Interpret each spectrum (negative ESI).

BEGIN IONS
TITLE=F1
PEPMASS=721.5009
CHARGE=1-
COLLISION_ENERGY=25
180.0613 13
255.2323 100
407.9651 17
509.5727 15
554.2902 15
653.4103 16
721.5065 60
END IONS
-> Tentative composition C38H74O10P-. Elutes at 7.9 min.
Peaks:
255.2323 C16H31O2-
721.5065 precursor

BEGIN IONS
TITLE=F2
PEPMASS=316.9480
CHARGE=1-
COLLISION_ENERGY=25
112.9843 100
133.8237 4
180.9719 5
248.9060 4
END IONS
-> Likely inorganic or metal-containing ion. Estimated probability 0.80. Elutes at 8.0 min.

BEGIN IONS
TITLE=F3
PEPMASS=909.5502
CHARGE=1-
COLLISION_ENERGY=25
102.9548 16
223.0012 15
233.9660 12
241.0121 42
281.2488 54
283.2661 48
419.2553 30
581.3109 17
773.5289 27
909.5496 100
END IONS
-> C49H82O13P-; most likely C49H83O13P as [M-H]-. No structure assigned. Elutes at 8.1 min.

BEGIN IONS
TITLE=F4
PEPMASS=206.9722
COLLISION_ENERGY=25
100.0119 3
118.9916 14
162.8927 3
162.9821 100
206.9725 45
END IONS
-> Likely inorganic or metal-containing ion. Estimated probability 0.80. Elutes at 8.1 min.

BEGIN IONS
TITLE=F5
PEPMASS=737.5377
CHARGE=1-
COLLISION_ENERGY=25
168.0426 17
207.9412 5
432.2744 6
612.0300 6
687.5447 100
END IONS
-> Candidate ion formulas, none certain: C39H79ClN2O6P-, score 0.21. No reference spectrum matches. Elutes at 8.2 min.

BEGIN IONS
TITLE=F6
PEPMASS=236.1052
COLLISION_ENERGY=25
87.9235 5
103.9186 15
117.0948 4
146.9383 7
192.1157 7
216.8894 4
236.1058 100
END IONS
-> Likely inorganic or metal-containing ion. Estimated probability 0.80. Elutes at 8.3 min.

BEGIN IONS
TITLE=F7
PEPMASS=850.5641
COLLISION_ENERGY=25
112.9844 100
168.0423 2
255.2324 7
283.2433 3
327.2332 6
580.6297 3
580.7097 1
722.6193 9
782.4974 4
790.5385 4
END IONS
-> Tentative composition C47H81NO10P-. This scan alone may not settle the call. Much of the strong signal is not assigned to this ion. The spectrum may be mixed. Elutes at 8.3 min.

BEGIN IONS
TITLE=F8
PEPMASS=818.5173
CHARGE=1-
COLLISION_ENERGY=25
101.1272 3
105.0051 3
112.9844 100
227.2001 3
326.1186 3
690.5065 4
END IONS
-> Ion formula C40H78NNaO12P-; adduct and structure open. This ion alone may not settle the call. Elutes at 8.3 min.

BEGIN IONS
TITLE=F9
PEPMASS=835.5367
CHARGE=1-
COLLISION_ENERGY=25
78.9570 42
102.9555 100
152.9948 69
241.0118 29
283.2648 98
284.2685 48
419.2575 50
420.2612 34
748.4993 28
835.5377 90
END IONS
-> Ion formula C43H80O13P-; adduct and structure open. Elutes at 8.4 min.

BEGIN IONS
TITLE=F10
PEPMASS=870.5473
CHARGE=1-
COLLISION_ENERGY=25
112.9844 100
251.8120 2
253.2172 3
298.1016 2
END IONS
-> Ion formula C44H82NNaO12P-; adduct and structure open. This ion alone may not settle the call. Elutes at 8.4 min.

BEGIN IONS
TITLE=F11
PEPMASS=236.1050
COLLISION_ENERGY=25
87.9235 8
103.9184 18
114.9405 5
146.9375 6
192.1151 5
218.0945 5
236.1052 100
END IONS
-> Likely inorganic or metal-containing ion. Estimated probability 0.80. Elutes at 8.4 min.

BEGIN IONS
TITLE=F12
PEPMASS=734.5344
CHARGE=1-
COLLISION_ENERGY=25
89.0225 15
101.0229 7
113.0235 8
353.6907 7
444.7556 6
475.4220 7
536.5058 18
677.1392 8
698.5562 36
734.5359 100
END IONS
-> Likely the lipid HexCer 34:1;O2 (C40H77NO8, [M+Cl]-). Estimated probability 0.71. Elutes at 8.5 min.
Peaks:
113.0235 C5H5O3-
536.5058 C34H66NO3-
698.5562 C40H76NO8-
734.5359 precursor

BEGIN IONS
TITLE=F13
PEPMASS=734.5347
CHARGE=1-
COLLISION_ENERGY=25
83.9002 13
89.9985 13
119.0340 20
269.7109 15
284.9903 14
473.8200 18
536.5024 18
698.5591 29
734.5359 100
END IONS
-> Tentative composition C40H77ClNO8-. This scan alone may not settle the call. Elutes at 8.6 min.

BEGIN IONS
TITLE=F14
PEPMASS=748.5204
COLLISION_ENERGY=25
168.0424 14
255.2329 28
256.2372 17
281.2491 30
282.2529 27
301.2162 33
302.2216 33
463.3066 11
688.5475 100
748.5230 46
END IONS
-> Tentative composition C40H76O10P-. What was isolated is the M+1 isotope of that ion. Elutes at 8.6 min.

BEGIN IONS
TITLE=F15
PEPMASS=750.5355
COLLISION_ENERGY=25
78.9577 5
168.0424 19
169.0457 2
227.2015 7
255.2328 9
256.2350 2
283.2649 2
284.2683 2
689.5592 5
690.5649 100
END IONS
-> Tentative composition C43H75NO7P-. What was isolated is the M+2 isotope of that ion. The spectrum may be mixed. Elutes at 8.6 min.

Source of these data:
Instrument: Thermo Q Exactive Orbitrap
Preparation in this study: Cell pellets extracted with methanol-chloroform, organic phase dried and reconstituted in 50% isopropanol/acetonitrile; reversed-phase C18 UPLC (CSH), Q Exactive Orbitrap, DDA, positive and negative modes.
Run type: pooled QC
Method: negative ion mode
Run details: material: Renal cancer cells (RCC4); sample source: Renal cancer cells (RCC4) Factor Value[Ion; chromatography: Reversed phase; ACQUITY UPLC CSH C18 (150 x 2.1mm,1.7um)
Title: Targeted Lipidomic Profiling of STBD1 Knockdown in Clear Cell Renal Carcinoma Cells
